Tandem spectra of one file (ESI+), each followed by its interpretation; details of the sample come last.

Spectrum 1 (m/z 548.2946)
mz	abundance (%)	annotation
57.0338	13	C3H5O+
85.0285	97	C4H5O2+
146.9818	44	C2H5NaO4P+
159.0652	100	C7H11O4+
207.9974	46	C3H8NNaO6P+
292.3015	19
341.3042	29	C21H41O3+
342.3087	13
390.2770	39	C20H41NO4P+ (C4H7NaO5 lost)
461.2635	30	C21H43NaO7P+ (C3H5NO2 lost)
Which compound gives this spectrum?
Probably LPS 18:0, C24H48NO9P, as [M+Na]+. RT = 6.8 min

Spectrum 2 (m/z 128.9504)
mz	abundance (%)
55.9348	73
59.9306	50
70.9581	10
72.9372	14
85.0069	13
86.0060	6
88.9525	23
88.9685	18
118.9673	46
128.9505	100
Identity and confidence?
Reads as inorganic or metal-containing ion. RT = 6.6 min

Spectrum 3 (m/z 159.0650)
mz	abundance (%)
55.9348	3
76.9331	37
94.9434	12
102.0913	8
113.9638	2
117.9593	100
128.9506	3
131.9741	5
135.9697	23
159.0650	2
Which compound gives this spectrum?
Reads as inorganic or metal-containing ion. RT = 6.9 min

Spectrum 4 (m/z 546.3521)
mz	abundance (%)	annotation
57.0703	10	C4H9+
71.0857	10	C5H11+
85.1012	8	C6H13+
86.0964	41	C5H12N+
95.0853	7	C7H11+
104.1069	10	C5H14NO+
146.9816	100	C2H5NaO4P+
341.3049	35	C21H41O3+
487.2786	34	C23H45NaO7P+ (C3H9N lost)
546.3533	9	C26H54NNaO7P+ precursor
Identity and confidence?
Ion C26H54NNaO7P+, likely [M+Na]+ of C26H54NO7P; structure open. RT = 6.8 min

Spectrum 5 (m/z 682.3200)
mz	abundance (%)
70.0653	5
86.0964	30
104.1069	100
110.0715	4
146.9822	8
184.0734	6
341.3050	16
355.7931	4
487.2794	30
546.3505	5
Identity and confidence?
Fragments with one fitting formula: 104.1069 C5H14NO+, 86.0964 C5H12N+. No formula scored well. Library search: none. RT = 6.8 min

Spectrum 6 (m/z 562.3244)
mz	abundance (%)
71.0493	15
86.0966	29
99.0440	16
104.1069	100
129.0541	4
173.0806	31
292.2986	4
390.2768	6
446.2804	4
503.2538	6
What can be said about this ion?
Fragments with one fitting formula: 104.1069 C5H14NO+, 99.0440 C5H7O2+, 86.0966 C5H12N+, 71.0493 C4H7O+. No formula scored well. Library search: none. RT = 6.8 min

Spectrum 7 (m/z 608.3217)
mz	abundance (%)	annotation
60.0811	2
86.0963	11	C5H12N+
104.1069	100	C5H14NO+
180.9569	3
184.0733	2
198.9678	12
504.8588	2
516.9132	1
562.3188	2
608.3200	2	C28H51NO11P+ precursor
Annotation?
Tentative composition C28H51NO11P+. This scan alone may not settle the call. RT = 6.8 min.
Possible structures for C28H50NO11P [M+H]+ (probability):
  0.23 2-(prostaglandin G2)-glycero-3-phosphocholine, CCCCCC(C=CC1C2CC(OO2)C1CC=CCCCC(=O)OC(CO)COP(=O)([O-])OCC[N+](C)(C)C)OO
  0.05 CCCCCC(O)C=CC1C(O)CC(O)C1CC=CCC(=O)OCC(COP(=O)([O-])OCC[N+](C)(C)C)OC(C)=O
  0.03 CCCCCC(O)C=CC1C(O)CC(O)C1CC=CCC(=O)OC(COC(C)=O)COP(=O)([O-])OCC[N+](C)(C)C
  0.69 other

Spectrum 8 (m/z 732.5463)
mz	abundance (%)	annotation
87.0440	8	C4H7O2+
89.0596	100	C4H9O2+
133.0857	47	C6H13O3+
145.9214	4
177.1115	8	C8H17O4+
184.0732	25	C9H12O4+•
264.0334	3
346.0429	4
447.8025	4
621.0384	4
Annotation?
[M+NH4]+ of C36H74O13; a weak lead is CCCCCCCCCCCCOCCOCCOCCOCCOCCOCCOCCOCCOCCOCCOCCOCCO or something close to it. RT = 6.9 min.
Possible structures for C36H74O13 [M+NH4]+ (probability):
  0.59 CCCCCCCCCCCCOCCOCCOCCOCCOCCOCCOCCOCCOCCOCCOCCOCCO
  0.03 CCCCCCCCCCCCC(O)COCCOCCOCCOCCOCCOCCOCCOCCOCCOCCOCCO
  0.38 other

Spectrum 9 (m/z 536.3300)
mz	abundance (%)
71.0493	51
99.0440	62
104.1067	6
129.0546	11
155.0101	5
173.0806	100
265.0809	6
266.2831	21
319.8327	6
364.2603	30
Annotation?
Fragments with one fitting formula: 129.0546 C6H9O3+, 104.1067 C5H14NO+, 99.0440 C5H7O2+, 71.0493 C4H7O+. Candidate ion formulas, none certain: C24H52NNaO8P+ (85% of fragment height). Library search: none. RT = 6.7 min

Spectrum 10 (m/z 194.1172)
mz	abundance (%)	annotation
58.0655	17	C3H8N+ (C8H8O2 lost)
71.9520	4
107.0489	2
111.9681	3
112.9665	3
130.9887	2
135.0437	61	C8H7O2+ (C3H9N lost)
136.0473	2
148.9766	2
194.1172	100	C11H16NO2+ precursor
Identity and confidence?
The ion is C11H16NO2+. This scan alone may not settle the call. RT = 6.8 min.
Possible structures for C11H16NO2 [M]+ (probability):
  0.34 (4-carboxyphenyl)methyl-trimethylazanium, C[N+](C)(C)Cc1ccc(C(=O)O)cc1
  0.66 other

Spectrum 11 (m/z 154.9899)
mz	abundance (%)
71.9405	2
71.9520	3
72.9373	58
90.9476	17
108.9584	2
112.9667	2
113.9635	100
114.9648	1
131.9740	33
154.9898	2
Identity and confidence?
Reads as inorganic or metal-containing ion. RT = 6.8 min

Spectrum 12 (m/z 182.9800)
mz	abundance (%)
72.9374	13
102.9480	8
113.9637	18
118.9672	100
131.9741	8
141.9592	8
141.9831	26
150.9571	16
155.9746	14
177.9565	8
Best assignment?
Reads as inorganic or metal-containing ion. RT = 6.8 min

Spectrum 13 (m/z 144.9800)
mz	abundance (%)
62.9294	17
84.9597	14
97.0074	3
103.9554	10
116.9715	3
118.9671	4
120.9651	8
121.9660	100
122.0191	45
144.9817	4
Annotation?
Reads as inorganic or metal-containing ion. RT = 6.9 min

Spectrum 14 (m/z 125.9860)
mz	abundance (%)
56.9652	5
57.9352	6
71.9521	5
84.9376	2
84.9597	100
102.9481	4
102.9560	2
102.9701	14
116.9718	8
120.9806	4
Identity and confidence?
Reads as inorganic or metal-containing ion. RT = 6.7 min

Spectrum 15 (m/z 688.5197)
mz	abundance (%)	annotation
87.0442	9	C4H7O2+
89.0596	100	C4H9O2+
131.0702	2
133.0857	56	C6H13O3+
177.1118	21	C8H17O4+
184.0734	4
209.9142	2
290.1077	2
What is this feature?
Ion C34H74NO12+, likely [M+NH4]+ of C34H70O12; structure open. Class: Organooxygen compounds. RT = 6.9 min.
Possible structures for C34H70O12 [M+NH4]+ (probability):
  0.36 CCCCCCCCCCCCOCCOCCOCCOCCOCCOCCOCCOCCOCCOCCOCCO
  0.04 CCCCCCCCCCC(C)OCCOCCOCCOCCOCCOCCOCCOCCOCCOCCOCCO (in silico)
  0.60 other

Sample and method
Organism or sample type: Mus musculus
MS platform: Q Exactive
Preparation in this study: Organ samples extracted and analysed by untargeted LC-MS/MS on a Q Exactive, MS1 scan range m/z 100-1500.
Sex: female
Title: ABX 3D Mouse Plates 22-28
MassIVE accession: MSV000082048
